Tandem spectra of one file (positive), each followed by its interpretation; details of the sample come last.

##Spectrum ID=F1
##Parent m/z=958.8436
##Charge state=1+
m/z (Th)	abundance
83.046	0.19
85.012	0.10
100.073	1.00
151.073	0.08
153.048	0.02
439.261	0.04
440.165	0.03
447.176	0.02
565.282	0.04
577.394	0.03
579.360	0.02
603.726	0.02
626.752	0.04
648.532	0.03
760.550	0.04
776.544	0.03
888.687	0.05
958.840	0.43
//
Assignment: Ion formula probably C60H112NO7+. tR 43.3 min.

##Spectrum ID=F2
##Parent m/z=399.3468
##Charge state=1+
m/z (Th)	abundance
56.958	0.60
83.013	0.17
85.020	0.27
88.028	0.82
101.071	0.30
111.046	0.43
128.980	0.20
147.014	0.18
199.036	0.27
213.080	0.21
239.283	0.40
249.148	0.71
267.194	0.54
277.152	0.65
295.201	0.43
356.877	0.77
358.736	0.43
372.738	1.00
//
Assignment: Ion formula probably C24H47O4+. Some main peaks are unassigned, so the spectrum may be mixed. tR 43.3 min.

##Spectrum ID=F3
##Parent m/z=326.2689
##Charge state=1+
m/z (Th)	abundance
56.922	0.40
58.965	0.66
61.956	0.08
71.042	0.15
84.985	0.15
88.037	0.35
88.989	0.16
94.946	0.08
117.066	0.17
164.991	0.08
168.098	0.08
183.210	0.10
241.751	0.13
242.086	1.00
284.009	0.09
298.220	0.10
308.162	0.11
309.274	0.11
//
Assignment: Ion formula probably C19H36NO3+. Some main peaks are unassigned, so the spectrum may be mixed. tR 43.3 min.

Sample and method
Species: Homo sapiens
Instrument: Orbitrap Eclipse
Study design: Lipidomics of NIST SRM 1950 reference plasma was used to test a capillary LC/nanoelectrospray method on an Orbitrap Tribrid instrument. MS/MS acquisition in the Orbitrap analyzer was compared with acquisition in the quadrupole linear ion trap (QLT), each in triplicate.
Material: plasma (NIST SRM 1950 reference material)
Method: MS/MS in quadrupole linear ion trap
Title: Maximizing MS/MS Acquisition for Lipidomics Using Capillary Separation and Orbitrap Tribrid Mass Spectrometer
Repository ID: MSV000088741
